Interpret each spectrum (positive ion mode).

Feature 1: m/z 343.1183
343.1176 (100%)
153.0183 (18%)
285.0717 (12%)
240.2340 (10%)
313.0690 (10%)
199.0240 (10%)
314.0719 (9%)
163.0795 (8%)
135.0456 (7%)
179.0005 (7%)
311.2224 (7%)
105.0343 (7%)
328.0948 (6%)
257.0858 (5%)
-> [M+H]+ of C19H18O6; probably 6-Demethoxytangeretin, COc1ccc(-c2cc(=O)c3c(OC)cc(OC)c(OC)c3o2)cc1 or a near isomer. Retention time: 262 s.

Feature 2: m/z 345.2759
226.2169 (100%) C14H28NO+
345.2754 (44%) C18H37N2O4+ (precursor)
227.2203 (30%)
343.1139 (21%)
291.2002 (7%)
270.2355 (6%)
293.2305 (5%)
107.0137 (5%)
240.2383 (5%)
299.2660 (5%) C17H35N2O2+ (loss of CH2O2)
327.2674 (5%)
163.1144 (5%)
285.1366 (5%)
295.2221 (5%)
-> Tentative composition C18H37N2O4+. A better scan would help confirm this. Retention time: 267 s.
Candidates for C18H36N2O4 [M+H]+, with the chance of each: CCCCCCCCCCCC(=O)NCCN(CCO)CC(=O)O, p=28% | N-[2-[2-(2-amino-2-oxoethoxy)ethoxy]ethyl]dodecanamide, CCCCCCCCCCCC(=O)NCCOCCOCC(N)=O, p=3% | something else, p=69%

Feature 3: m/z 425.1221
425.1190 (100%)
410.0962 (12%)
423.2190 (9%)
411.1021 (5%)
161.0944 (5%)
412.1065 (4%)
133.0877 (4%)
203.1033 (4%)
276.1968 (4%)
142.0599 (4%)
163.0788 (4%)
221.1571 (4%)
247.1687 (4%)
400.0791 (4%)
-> Tentative composition C21H22NaO8+. A better scan would help confirm this. Retention time: 270 s.

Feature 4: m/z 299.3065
240.2327 (100%) C15H30NO+ (loss of C3H9N)
257.2471 (27%)
275.2577 (21%)
241.2337 (15%)
299.3051 (6%) C18H39N2O+ (precursor)
239.2378 (6%) C16H31O+ (loss of C2H8N2)
258.2508 (6%)
199.0830 (5%)
188.9782 (5%)
237.2278 (5%)
238.0430 (4%)
268.1577 (4%)
283.2697 (4%) C17H35N2O+ (loss of CH4)
142.1050 (4%)
-> Likely formula C18H39N2O ([M]+, ion C18H39N2O+). Retention time: 271 s.

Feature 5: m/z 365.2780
365.2770 (100%) C19H38N2NaO3+ (precursor)
262.2124 (16%)
307.2727 (9%)
126.0549 (7%) C6H8NO2+
281.2319 (6%)
240.2395 (6%)
139.0734 (5%)
308.1888 (5%)
283.1223 (5%)
348.0897 (5%)
137.0945 (5%)
239.0224 (5%)
262.2417 (5%)
281.0986 (5%)
-> Lauramidopropyl betaine, CCCCCCCCCCCC(=O)NCCC[N+](C)(C)CC(=O)[O-] or a close isomer (C19H38N2O3, [M+Na]+). A better scan would help confirm this. Retention time: 272 s.
Candidates for C19H38N2O3 [M+Na]+, with the chance of each: Lauramidopropyl betaine, CCCCCCCCCCCC(=O)NCCC[N+](C)(C)CC(=O)[O-], p=92% | something else, p=8%

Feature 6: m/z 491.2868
273.1691 (100%) C14H25O5+
401.2147 (100%) C20H33O8+ (loss of C4H10O2)
473.2767 (39%) C24H41O9+ (loss of H2O)
111.0444 (29%) C6H7O2+
274.1730 (20%)
402.2183 (17%)
474.2769 (16%)
201.1105 (13%) C10H17O4+
430.0976 (8%)
425.1175 (8%)
403.2252 (7%)
370.2463 (7%)
101.0594 (6%) C5H9O2+
291.1810 (6%) C14H27O6+
-> [M+H]+ of C24H42O10; best candidate, uncertain: O=C(CCCCC(=O)OCCCCOC(=O)CCCCC(=O)OCCCCO)OCCCCO. Likely class: Carboxylic acids and derivatives. Retention time: 278 s.
Candidates for C24H42O10 [M+H]+, with the chance of each: O=C(CCCCC(=O)OCCCCOC(=O)CCCCC(=O)OCCCCO)OCCCCO, p=61% | something else, p=39%

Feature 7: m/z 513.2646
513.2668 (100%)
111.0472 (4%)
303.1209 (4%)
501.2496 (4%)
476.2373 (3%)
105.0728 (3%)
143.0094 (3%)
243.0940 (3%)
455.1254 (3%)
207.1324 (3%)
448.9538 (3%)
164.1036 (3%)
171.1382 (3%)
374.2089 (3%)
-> Ion formula C24H42NaO10+; adduct and structure open. Another ion of the same compound would help confirm this. Retention time: 279 s.

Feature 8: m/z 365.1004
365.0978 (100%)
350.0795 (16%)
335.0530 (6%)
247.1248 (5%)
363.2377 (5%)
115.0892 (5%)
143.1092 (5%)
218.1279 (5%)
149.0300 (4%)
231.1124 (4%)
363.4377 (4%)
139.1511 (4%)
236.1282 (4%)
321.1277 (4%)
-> Tentative composition C19H18NaO6+. Retention time: 281 s.

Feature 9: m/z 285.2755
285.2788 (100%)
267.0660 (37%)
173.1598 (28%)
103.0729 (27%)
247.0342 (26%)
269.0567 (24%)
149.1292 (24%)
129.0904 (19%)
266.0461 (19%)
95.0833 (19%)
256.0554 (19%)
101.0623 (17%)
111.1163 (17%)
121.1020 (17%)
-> Tentative composition C18H37O2+. A better scan would help confirm this. Some main peaks are unassigned, so the spectrum may be mixed. Retention time: 286 s.

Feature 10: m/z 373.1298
373.1281 (100%) C20H21O7+ (precursor)
296.0691 (11%)
324.0574 (8%)
340.0944 (8%)
357.0916 (7%) C19H17O7+ (loss of CH4)
358.1040 (7%)
313.0694 (7%) C17H13O6+ (loss of C3H8O)
309.0759 (6%) C18H13O5+ (loss of C2H8O2)
257.0428 (6%) C14H9O5+
273.0643 (6%)
254.0563 (6%)
215.0294 (5%)
315.0840 (5%) C17H15O6+ (loss of C3H6O)
343.0852 (5%)
-> [M+H]+ of C20H20O7; probably Tangeritin, COc1ccc(-c2cc(=O)c3c(OC)c(OC)c(OC)c(OC)c3o2)cc1 or a near isomer. A better scan would help confirm this. Retention time: 291 s.
Candidates for C20H20O7 [M+H]+, with the chance of each: Tangeritin, COc1ccc(-c2cc(=O)c3c(OC)c(OC)c(OC)c(OC)c3o2)cc1, p=23% | something else, p=77%

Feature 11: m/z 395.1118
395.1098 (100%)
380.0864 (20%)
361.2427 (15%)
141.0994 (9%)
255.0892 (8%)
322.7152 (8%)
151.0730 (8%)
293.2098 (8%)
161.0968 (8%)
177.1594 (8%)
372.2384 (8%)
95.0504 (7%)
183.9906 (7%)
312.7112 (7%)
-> Tentative composition C20H20NaO7+. A better scan would help confirm this. Retention time: 292 s.

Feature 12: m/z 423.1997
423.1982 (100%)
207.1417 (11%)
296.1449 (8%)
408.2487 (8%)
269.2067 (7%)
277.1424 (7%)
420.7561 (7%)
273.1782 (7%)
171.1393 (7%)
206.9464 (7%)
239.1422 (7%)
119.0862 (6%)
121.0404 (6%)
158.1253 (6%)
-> Ion formula C20H32NaO8+; adduct and structure open. Another ion of the same compound would help confirm this. Retention time: 298 s.

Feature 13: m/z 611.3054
611.3019 (100%) C29H48NaO12+ (precursor)
609.3245 (8%)
247.1062 (6%)
358.0982 (6%)
550.4062 (6%)
401.7311 (5%)
107.0857 (5%) C8H11+
167.0457 (5%) C10H8NaO+
245.1360 (5%)
335.1806 (5%)
484.7707 (5%)
128.0580 (5%)
189.1093 (5%) C9H17O4+
211.1289 (5%) C10H20NaO3+
-> Ion formula C29H48NaO12+; adduct and structure open. Likely class: Glycerolipids. Another ion of the same compound would help confirm this. Retention time: 300 s.

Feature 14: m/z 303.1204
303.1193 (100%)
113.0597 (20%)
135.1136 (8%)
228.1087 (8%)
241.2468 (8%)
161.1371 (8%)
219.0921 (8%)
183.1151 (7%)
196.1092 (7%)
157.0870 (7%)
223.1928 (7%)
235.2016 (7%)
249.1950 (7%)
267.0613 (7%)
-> Tentative composition C15H20NaO5+. Another ion of the same compound would help confirm this. Retention time: 302 s.

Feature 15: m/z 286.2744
268.2633 (100%) C17H34NO+ (loss of H2O)
269.2690 (20%)
238.2527 (12%) C16H32N+ (loss of CH4O2)
250.2521 (10%) C17H32N+ (loss of 2 H2O)
286.2737 (10%) C17H36NO2+ (precursor)
109.1025 (7%) C8H13+
235.2058 (6%)
95.0847 (6%) C7H11+
171.1408 (6%)
197.1931 (6%)
251.7438 (5%)
253.1369 (5%)
239.2574 (5%)
193.1055 (5%)
-> A weak lead: SPB 17:1;O2, C17H35NO2, [M+H]+. Retention time: 303 s.

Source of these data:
Organism: Homo sapiens
Instrument: maXis
Study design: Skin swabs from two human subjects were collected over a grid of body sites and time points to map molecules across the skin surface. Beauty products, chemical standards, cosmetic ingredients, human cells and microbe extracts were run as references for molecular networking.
Material: skin swab
Data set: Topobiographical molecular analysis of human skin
